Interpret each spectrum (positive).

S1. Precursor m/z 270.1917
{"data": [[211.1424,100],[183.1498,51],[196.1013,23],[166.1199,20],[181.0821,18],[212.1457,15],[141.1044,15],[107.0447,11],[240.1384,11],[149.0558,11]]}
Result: Likely formula C12H23N5O2 ([M+H]+, ion C12H24N5O2+). Likely class: Carboxylic acids and derivatives. A better scan would help confirm this. Confidence 0.92. Retention 60 s.
Chance of each structure for C12H23N5O2 [M+H]+: cyclo(L-Leu-Arg), CC(C)CC1NC(=O)C(CCCNC(=N)N)NC1=O 0.33 | CCC(C)C1NC(=O)C(CCCNC(=N)N)NC1=O (in silico) 0.07 | something else 0.60

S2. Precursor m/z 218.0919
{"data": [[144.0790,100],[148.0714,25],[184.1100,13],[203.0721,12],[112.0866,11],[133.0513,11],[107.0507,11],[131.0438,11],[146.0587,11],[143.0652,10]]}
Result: Likely formula C11H11N3O2 ([M+H]+, ion C11H12N3O2+). A better scan would help confirm this. Confidence 0.75. Retention 71 s.

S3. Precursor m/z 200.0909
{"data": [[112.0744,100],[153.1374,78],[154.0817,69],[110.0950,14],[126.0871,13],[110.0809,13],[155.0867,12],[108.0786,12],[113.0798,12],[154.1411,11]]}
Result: Fragment formulas: 112.0744 C6H10NO+, 110.0950 C7H12N+. Tentative composition C9H14NO4+. Retention 86 s.

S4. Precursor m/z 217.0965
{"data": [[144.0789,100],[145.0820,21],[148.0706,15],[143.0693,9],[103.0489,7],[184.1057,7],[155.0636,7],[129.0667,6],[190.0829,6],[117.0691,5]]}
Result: Fragment formulas: 129.0667 C5H9N2O2+, 103.0489 C3H7N2O2+. Likely formula C12H12N2O2 ([M+H]+, ion C12H13N2O2+). Some main peaks are unassigned, so the spectrum may be mixed. Retention 88 s.

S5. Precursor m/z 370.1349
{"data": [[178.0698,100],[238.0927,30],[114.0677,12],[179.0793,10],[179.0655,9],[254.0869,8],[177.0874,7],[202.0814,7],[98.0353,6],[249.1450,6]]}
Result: Losses from the precursor: C5H8O4 to 238.0927. Likely formula C14H19N5O7 ([M+H]+, ion C14H20N5O7+). Likely class: Purine nucleosides. A better scan would help confirm this. Confidence 0.93. Retention 129 s.
Chance of each structure for C14H19N5O7 [M+H]+: N2-(1-Methoxycarbonylethyl)guanosine, COC(=O)C(C)Nc1nc2c(ncn2C2OC(CO)C(O)C2O)c(=O)[nH]1 0.13 | something else 0.87

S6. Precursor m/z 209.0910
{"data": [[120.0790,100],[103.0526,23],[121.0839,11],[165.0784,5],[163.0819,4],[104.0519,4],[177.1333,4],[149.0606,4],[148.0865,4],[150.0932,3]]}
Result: Likely formula C10H12N2O3 ([M+H]+, ion C10H13N2O3+). Retention 142 s.

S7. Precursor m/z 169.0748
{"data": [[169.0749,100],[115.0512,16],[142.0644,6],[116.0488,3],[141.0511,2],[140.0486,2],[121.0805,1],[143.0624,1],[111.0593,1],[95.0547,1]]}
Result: Losses from the precursor: HCN to 142.0644. The ion is C11H9N2+. A better scan would help confirm this. Retention 153 s.

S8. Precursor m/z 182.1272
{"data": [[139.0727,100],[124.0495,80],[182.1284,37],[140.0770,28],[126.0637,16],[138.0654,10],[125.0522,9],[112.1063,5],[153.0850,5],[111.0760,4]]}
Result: Losses from the precursor: C4H8 to 126.0637. Formula candidates: C9H16N3O+ 0.08. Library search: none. Retention 161 s.

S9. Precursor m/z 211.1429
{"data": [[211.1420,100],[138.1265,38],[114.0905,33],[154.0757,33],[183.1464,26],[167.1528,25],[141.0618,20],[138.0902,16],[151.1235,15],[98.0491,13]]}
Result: Losses from the precursor: CO2 to 167.1528, C2H4O2 to 151.1235. Fragment formulas: 138.1265 C9H16N+, 114.0905 C6H12NO+. [M+H]+ of C11H18N2O2; a weak lead is Cyclo(proline-leucine), CC(C)CC1NC(=O)C2CCCN2C1=O or something close to it. Retention 171 s.

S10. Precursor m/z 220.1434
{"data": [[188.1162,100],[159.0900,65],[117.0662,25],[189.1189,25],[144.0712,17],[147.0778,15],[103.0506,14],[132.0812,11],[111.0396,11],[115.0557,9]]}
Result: Losses from the precursor: CH4O to 188.1162. Tentative composition C12H18N3O+. This ion alone may not settle the call. Confidence 0.54. Retention 172 s.

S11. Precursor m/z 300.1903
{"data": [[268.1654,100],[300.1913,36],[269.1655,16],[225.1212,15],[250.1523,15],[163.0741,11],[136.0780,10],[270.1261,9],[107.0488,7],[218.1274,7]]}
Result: Losses from the precursor: CH4O to 268.1654. Formula candidates: C14H26N3O4+ 0.22. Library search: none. Retention 172 s.

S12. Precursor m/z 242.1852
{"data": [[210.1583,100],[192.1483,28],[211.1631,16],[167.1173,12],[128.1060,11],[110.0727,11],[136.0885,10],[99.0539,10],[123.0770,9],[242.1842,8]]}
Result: Losses from the precursor: CH4O to 210.1583. Formula candidates: C12H24N3O2+ 0.27. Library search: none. Retention 181 s.

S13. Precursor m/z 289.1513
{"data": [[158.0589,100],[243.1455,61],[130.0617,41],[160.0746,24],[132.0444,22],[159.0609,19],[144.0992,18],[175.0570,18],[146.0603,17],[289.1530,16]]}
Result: Losses from the precursor: CH2O2 to 243.1455. Likely formula C16H20N2O3 ([M+H]+, ion C16H21N2O3+). Likely class: Carboxylic acids and derivatives. A better scan would help confirm this. Confidence 0.72. Retention 190 s.

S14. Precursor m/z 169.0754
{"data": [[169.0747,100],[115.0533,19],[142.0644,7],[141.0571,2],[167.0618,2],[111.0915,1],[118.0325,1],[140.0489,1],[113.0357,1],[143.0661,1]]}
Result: Losses from the precursor: HCN to 142.0644. [M+H]+ of C11H8N2; best candidate, uncertain: Norharman, c1ccc2c(c1)[nH]c1cnccc12. Likely class: Indoles and derivatives. A better scan would help confirm this. Confidence 0.58. Retention 191 s.
Chance of each structure for C11H8N2 [M+H]+: Norharman, c1ccc2c(c1)[nH]c1cnccc12 0.58 | Carboline, c1ccc2c(c1)[nH]c1ncccc12 0.04 | something else 0.38

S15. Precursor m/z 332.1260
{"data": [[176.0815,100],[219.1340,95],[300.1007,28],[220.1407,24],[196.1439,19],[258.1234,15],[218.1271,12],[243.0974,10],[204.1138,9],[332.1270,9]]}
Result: Losses from the precursor: CH4O to 300.1007. Formula candidates: C13H22N3O5S+ 0.11. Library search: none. Retention 198 s.

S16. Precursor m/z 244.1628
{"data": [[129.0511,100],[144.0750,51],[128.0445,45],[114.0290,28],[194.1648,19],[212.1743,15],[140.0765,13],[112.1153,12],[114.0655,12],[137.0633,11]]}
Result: By mass alone: 144.0750 C5H10N3O2+. Formula: undetermined. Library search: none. Retention 199 s.

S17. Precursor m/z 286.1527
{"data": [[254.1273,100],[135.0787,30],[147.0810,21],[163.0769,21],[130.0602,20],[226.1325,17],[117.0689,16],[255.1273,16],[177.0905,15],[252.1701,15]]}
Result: Losses from the precursor: CH4O to 254.1273, C2H4O2 to 226.1325. Tentative composition C16H20N3O2+. A better scan would help confirm this. Confidence 0.70. Retention 203 s.

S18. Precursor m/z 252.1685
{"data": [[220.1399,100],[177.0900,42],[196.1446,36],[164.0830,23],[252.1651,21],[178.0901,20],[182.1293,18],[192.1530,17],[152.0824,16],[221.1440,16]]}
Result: The ion is C13H22N3O2+. A better scan would help confirm this. Retention 203 s.

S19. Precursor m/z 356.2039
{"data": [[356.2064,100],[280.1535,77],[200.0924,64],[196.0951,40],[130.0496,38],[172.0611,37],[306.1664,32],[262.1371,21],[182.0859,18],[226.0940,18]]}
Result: Tentative composition C14H26N7O4+. This ion alone may not settle the call. Confidence 0.56. Retention 204 s.

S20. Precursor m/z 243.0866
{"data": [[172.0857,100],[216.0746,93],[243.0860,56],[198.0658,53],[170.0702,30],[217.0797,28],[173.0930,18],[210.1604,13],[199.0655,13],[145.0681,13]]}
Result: Losses from the precursor: HCN to 216.0746, CH3NO to 198.0658. Fragment formulas: 216.0746 C11H10N3O2+, 198.0658 C11H8N3O+, 172.0857 C10H10N3+, 170.0702 C10H8N3+. Likely lumichrome, Cc1cc2nc3[nH]c(=O)[nH]c(=O)c3nc2cc1C (C12H10N4O2, [M+H]+). Likely class: Pteridines and derivatives. Confidence 0.87. Retention 205 s.
Chance of each structure for C12H10N4O2 [M+H]+: lumichrome, Cc1cc2nc3[nH]c(=O)[nH]c(=O)c3nc2cc1C 0.87 | something else 0.13

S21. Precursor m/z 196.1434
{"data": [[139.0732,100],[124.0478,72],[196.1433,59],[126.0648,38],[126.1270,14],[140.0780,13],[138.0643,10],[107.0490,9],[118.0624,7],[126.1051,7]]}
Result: Likely formula C10H17N3O ([M+H]+, ion C10H18N3O+). A better scan would help confirm this. Confidence 0.76. Retention 205 s.

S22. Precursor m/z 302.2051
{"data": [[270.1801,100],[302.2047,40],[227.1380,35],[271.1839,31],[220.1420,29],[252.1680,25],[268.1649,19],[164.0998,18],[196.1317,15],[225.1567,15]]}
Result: Losses from the precursor: CH4O to 270.1801. Formula: undetermined. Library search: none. Retention 208 s.

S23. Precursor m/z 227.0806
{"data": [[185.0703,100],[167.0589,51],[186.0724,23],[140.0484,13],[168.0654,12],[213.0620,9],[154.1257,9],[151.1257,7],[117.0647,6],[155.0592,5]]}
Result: Losses from the precursor: C2H2O to 185.0703, C2H4O2 to 167.0589. Likely formula C13H10N2O2 ([M+H]+, ion C13H11N2O2+). A better scan would help confirm this. Confidence 0.90. Retention 210 s.
Chance of each structure for C13H10N2O2 [M+H]+: methyl 9H-pyrido[3,4-b]indole-3-carboxylate, COC(=O)c1cc2c(cn1)[nH]c1ccccc12 0.41 | COC(=O)c1nccc2c1[nH]c1ccccc12 0.16 | something else 0.43

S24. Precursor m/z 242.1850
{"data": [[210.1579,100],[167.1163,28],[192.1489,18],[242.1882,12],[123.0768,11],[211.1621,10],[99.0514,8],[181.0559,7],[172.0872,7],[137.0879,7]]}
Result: Losses from the precursor: CH4O to 210.1579. Formula candidates: C12H24N3O2+ 0.12. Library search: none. Retention 211 s.

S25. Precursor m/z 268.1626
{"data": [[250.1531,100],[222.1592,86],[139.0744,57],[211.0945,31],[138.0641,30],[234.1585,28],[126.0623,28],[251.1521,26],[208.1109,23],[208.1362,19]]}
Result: Losses from the precursor: H2O to 250.1531, CH2O2 to 222.1592. Tentative composition C13H22N3O3+. A better scan would help confirm this. Retention 216 s.

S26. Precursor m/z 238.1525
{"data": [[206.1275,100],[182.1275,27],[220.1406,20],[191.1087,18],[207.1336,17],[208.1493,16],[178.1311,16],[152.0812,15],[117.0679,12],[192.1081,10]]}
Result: Losses from the precursor: H2O to 220.1406, CH4O to 206.1275, C2H4O2 to 178.1311. Formula candidates: C12H20N3O2+ 0.11. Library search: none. Retention 216 s.

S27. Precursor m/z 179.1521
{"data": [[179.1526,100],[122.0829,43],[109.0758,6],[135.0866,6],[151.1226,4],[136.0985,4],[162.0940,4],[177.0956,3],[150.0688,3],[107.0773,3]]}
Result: Formula candidates: C11H19N2+ 0.14. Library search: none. Retention 221 s.

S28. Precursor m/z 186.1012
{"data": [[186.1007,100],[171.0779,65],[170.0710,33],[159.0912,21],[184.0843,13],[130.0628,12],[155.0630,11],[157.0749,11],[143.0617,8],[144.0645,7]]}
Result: Losses from the precursor: HCN to 159.0912. Fragment formulas: 170.0710 C10H8N3+, 159.0912 C10H11N2+, 157.0749 C10H9N2+, 143.0617 C9H7N2+. Likely formula C11H11N3 ([M+H]+, ion C11H12N3+). Confidence 0.88. Retention 223 s.
Chance of each structure for C11H11N3 [M+H]+: N-methyl-5-phenylpyrimidin-2-amine, CNc1ncc(-c2ccccc2)cn1 0.38 | something else 0.62

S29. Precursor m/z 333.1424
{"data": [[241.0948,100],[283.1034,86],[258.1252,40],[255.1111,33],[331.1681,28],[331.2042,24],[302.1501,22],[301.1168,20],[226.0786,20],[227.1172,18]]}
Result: Losses from the precursor: CH4O to 301.1168. Likely formula C17H20N2O5 ([M+H]+, ion C17H21N2O5+). A better scan would help confirm this. Confidence 0.82. Retention 223 s.

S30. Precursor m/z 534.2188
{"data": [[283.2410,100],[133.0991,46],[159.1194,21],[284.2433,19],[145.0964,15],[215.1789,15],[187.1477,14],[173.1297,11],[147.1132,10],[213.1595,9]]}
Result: Formula: undetermined. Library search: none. Retention 226 s.

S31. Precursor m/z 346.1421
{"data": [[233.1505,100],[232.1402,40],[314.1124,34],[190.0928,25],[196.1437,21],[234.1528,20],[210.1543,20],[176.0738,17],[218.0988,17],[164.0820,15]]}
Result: Tentative composition C20H21NNaO3+. This ion alone may not settle the call. Some main peaks are unassigned, so the spectrum may be mixed. Retention 227 s.

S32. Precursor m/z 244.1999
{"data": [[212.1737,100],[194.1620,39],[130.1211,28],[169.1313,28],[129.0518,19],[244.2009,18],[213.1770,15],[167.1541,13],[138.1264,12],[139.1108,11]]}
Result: Losses from the precursor: CH4O to 212.1737. Formula: undetermined. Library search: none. Retention 232 s.

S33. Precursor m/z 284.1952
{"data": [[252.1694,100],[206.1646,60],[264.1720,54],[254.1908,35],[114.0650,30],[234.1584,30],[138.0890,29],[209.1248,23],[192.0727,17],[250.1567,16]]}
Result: Losses from the precursor: CH4O to 252.1694. Formula candidates: C14H26N3O3+ 0.14. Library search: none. Retention 234 s.

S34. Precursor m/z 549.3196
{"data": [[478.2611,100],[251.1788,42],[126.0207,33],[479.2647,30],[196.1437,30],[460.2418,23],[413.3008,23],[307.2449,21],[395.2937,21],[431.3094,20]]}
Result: Likely formula C26H45NO8S ([M+NH4]+, ion C26H49N2O8S+). Likely class: Steroids and steroid derivatives. A better scan would help confirm this. Confidence 0.84. Retention 240 s.
Chance of each structure for C26H45NO8S [M+NH4]+: CC(CCC(=O)NCCS(=O)(=O)O)C1CCC2C3C(O)CC4C(O)C(O)CCC4(C)C3CC(O)C12C 0.07 | CC(CCC(=O)NCCS(=O)(=O)O)C1CCC2(O)C3C(O)CC4CC(O)CC(O)C4(C)C3CCC12C 0.05 | CC(CCC(=O)NCCS(=O)(=O)O)C1CCC2C3C(O)CC4CC(O)CC(O)C4(C)C3CC(O)C12C (in silico) 0.03 | something else 0.85

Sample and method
Source given for the study: animalia
Acquired on: maXis
Preparation in this study: Bile extracts, positive mode LC-MS/MS on a Bruker maXis instrument.
Method: positive mode LC-MS/MS, maXis
Material: bile
Dataset: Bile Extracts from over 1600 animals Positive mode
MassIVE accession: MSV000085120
